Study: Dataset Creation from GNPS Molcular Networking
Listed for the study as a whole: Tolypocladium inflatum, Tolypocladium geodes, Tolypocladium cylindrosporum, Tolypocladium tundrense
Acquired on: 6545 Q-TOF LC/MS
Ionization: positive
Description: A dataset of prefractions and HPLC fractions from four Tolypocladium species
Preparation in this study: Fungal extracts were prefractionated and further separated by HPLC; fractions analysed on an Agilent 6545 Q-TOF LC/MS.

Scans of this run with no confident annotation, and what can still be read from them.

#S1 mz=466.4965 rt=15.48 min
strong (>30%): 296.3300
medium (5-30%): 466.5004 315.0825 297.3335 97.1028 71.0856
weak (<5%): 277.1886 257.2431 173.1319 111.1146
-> Tentative composition C31H64NO+.
Peak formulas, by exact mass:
  466.5004 = precursor
  296.3300 = C20H42N+
  71.0856 = C5H11+

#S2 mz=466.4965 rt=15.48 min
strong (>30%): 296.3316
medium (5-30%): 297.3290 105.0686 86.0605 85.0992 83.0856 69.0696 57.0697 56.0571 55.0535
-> Tentative composition C31H64NO+.
Peak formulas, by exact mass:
  296.3316 = C20H42N+
  86.0605 = C4H8NO+
  83.0856 = C6H11+
  69.0696 = C5H9+
  57.0697 = C4H9+
  55.0535 = C4H7+

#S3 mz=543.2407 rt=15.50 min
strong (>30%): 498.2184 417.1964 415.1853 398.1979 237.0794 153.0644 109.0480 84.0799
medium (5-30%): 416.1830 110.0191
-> Mass differences fit CH3NO to 498.2184. Low-mass fragments fit 84.0799 C5H10N+. Often a marker: 84.0799 (lysine or pipecolate immonium); isomers are possible.

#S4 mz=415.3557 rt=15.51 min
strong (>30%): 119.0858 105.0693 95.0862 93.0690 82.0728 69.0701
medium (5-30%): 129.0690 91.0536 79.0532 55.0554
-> Tentative composition C28H47O2+.
Peak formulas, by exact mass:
  129.0690 = C10H9+
  119.0858 = C9H11+
  105.0693 = C8H9+
  95.0862 = C7H11+
  93.0690 = C7H9+
  91.0536 = C7H7+
  79.0532 = C6H7+
  69.0701 = C5H9+
Ranked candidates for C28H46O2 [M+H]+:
  C=C1C(=CC=C2CCCC3(C)C2CCC3C(C)CCC(C)C(C)C)CC(O)CC1O: 0.18
  4alpha-formyl-5alpha-cholest-8-en-3beta-ol, CC(C)CCCC(C)C1CCC2C3=C(CCC21C)C1(C)CCC(O)C(C=O)C1CC3: 0.14
  CC(C)CCCC(C)C1CCC2(C=O)C3=CCC4CC(O)CCC4(C)C3CCC12C: 0.12
  other: 0.56

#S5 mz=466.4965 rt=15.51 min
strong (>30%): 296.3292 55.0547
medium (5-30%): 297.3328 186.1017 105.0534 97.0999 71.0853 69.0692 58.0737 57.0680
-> Tentative composition C31H64NO+.
Peak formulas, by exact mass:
  296.3292 = C20H42N+
  71.0853 = C5H11+
  69.0692 = C5H9+
  55.0547 = C4H7+

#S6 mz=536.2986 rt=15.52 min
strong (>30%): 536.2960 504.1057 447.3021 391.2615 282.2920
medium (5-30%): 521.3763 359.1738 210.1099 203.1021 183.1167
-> Ranked ion formulas (unconfirmed): C24H46N3O8S+ (score 0.12, explains 66%).

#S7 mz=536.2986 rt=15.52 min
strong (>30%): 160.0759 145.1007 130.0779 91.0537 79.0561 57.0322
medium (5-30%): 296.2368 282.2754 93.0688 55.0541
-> Low-mass fragments fit 145.1007 C11H13+, 91.0537 C7H7+, 55.0541 C4H7+. Often a marker: 91.0537 (benzyl or tropylium); isomers are possible.

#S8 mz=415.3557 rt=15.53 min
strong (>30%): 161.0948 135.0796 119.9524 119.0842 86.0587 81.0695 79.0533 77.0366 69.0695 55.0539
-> Tentative composition C28H47O2+.

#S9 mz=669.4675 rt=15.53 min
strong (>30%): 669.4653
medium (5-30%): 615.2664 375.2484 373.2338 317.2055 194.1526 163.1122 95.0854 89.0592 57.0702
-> Low-mass fragments fit 163.1122 C11H15O+, 95.0854 C7H11+, 89.0592 C4H9O2+, 57.0702 C4H9+. Often a marker: 89.0592 (polyethylene glycol unit); isomers are possible.

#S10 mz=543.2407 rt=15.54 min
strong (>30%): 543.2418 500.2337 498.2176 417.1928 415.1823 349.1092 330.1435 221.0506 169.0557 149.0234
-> Mass differences fit HNCO to 500.2337, CH3NO to 498.2176.

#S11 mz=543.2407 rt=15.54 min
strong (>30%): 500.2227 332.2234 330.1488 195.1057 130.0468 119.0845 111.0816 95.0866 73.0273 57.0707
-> Low-mass fragments fit 119.0845 C9H11+, 73.0273 C3H5O2+, 57.0707 C4H9+.

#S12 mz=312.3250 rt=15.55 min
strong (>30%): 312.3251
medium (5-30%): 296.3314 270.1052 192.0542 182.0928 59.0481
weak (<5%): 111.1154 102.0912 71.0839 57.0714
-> Tentative composition C20H42NO+. This scan alone may not settle the call.

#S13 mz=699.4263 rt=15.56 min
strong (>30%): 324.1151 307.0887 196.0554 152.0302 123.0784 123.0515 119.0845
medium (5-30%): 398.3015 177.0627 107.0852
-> Low-mass fragments fit 107.0852 C8H11+.

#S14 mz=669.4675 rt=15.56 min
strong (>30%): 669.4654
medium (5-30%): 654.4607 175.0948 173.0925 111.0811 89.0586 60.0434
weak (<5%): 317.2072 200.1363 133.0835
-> Low-mass fragments fit 111.0811 C7H11O+, 89.0586 C4H9O2+, 60.0434 C2H6NO+. Often a marker: 89.0586 (polyethylene glycol unit); isomers are possible.

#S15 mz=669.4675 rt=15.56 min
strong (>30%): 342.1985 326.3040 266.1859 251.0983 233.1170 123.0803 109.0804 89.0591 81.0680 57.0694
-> Low-mass fragments fit 89.0591 C4H9O2+, 57.0694 C4H9+. Often a marker: 89.0591 (polyethylene glycol unit); isomers are possible.

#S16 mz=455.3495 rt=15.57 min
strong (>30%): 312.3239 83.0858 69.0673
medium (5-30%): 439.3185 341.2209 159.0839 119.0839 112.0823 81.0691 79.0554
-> Low-mass fragments fit 83.0858 C6H11+, 81.0691 C6H9+.

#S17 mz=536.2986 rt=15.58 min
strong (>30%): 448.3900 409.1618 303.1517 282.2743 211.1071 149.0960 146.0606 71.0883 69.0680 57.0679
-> No annotation.

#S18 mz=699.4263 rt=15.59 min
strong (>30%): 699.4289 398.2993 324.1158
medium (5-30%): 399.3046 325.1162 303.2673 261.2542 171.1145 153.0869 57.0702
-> Low-mass fragments fit 57.0702 C4H9+.

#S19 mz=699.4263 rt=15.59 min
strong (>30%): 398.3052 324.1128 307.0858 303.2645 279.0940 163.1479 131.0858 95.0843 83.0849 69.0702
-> Low-mass fragments fit 163.1479 C12H19+, 131.0858 C10H11+, 83.0849 C6H11+, 69.0702 C5H9+.

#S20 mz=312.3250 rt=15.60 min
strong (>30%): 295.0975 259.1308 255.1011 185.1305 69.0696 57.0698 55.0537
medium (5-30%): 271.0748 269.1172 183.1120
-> Tentative composition C20H42NO+. Some main peaks are unassigned, so the spectrum may be mixed.

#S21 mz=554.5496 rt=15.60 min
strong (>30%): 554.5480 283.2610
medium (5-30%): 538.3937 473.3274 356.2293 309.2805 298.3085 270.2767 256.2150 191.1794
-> Tentative composition C35H72NO3+.

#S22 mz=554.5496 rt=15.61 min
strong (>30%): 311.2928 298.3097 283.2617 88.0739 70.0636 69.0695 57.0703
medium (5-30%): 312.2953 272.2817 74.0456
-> Tentative composition C35H72NO3+. This scan alone may not settle the call.
Peak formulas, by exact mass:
  311.2928 = C20H39O2+
  298.3097 = C19H40NO+
  283.2617 = C18H35O2+
  69.0695 = C5H9+
  57.0703 = C4H9+

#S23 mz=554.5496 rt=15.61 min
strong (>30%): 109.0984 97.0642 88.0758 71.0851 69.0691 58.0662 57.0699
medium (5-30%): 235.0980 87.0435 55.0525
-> Tentative composition C35H72NO3+.
Peak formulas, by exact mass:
  97.0642 = C6H9O+
  87.0435 = C4H7O2+
  71.0851 = C5H11+
  69.0691 = C5H9+
  57.0699 = C4H9+

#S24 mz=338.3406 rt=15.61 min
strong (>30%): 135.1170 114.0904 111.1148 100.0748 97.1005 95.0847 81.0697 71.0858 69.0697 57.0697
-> Probably FA 22:1 amide, C22H43NO, as [M+H]+.
Peak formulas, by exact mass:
  135.1170 = C10H15+
  114.0904 = C6H12NO+
  100.0748 = C5H10NO+
  97.1005 = C7H13+
  95.0847 = C7H11+
  81.0697 = C6H9+
  71.0858 = C5H11+
  69.0697 = C5H9+
  57.0697 = C4H9+

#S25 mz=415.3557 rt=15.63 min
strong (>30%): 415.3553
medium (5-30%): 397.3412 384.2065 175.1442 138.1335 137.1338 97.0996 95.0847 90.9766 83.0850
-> Tentative composition C28H47O2+.

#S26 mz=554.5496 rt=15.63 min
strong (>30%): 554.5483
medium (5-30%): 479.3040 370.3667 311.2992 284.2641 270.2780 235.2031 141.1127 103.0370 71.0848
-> Tentative composition C35H72NO3+.

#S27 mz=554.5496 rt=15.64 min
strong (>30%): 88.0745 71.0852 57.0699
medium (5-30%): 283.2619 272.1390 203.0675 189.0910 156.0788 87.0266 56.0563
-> Tentative composition C35H72NO3+.
Peak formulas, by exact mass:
  283.2619 = C18H35O2+
  71.0852 = C5H11+
  57.0699 = C4H9+

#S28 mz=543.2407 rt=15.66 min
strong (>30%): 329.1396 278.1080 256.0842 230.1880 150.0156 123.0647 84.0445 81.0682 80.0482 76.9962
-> Low-mass fragments fit 84.0445 C4H6NO+. Often a marker: 84.0445 (glutamate or glutamine fragment); isomers are possible.

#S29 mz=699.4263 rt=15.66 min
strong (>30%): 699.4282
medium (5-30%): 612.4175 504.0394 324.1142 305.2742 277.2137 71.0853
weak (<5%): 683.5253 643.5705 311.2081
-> Low-mass fragments fit 71.0853 C5H11+.

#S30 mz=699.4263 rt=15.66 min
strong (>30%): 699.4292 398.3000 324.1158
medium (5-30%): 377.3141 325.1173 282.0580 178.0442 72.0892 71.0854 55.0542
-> Low-mass fragments fit 71.0854 C5H11+, 55.0542 C4H7+.

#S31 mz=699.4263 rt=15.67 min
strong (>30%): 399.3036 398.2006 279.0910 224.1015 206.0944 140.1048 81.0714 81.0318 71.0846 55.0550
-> Low-mass fragments fit 71.0846 C5H11+, 55.0550 C4H7+.

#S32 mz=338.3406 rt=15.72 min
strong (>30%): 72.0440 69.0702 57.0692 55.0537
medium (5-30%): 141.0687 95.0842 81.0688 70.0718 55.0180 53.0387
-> C22H44NO+; most likely C22H43NO as [M+H]+. No structure assigned.
Peak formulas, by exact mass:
  81.0688 = C6H9+
  72.0440 = C3H6NO+
  69.0702 = C5H9+
  57.0692 = C4H9+
  55.0537 = C4H7+
  55.0180 = C3H3O+
  53.0387 = C4H5+

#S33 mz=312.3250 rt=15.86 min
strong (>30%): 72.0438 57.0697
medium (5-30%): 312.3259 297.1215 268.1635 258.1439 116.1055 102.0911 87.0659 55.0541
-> C20H42NO+; most likely C20H41NO as [M+H]+. No structure assigned. Likely class: Fatty Acyls. This scan alone may not settle the call.
Peak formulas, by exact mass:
  312.3259 = precursor
  102.0911 = C5H12NO+
  72.0438 = C3H6NO+
  57.0697 = C4H9+
  55.0541 = C4H7+
Ranked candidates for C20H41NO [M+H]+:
  N,N-dimethyloctadecanamide, CCCCCCCCCCCCCCCCCC(=O)N(C)C: 0.30
  other: 0.70

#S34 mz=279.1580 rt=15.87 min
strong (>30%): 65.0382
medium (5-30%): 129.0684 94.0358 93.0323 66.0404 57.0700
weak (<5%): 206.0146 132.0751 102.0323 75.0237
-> Tentatively Dibutyl phthalate, CCCCOC(=O)c1ccccc1C(=O)OCCCC or a related isomer (C16H22O4, [M+H]+). Likely class: Benzene and substituted derivatives. This scan alone may not settle the call.
Peak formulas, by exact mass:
  65.0382 = C5H5+
  57.0700 = C4H9+
Ranked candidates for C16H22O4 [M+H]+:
  Dibutyl phthalate, CCCCOC(=O)c1ccccc1C(=O)OCCCC: 0.06
  Diisobutyl phthalate, CC(C)COC(=O)c1ccccc1C(=O)OCC(C)C: 0.05
  Butyl isobutyl phthalate, CCCCOC(=O)c1ccccc1C(=O)OCC(C)C: 0.04
  2-(2-methylheptoxycarbonyl)benzoic acid, CCCCCC(C)COC(=O)c1ccccc1C(=O)O: 0.04
  2-(5-methylheptoxycarbonyl)benzoic acid, CCC(C)CCCCOC(=O)c1ccccc1C(=O)O: 0.03
  other: 0.78
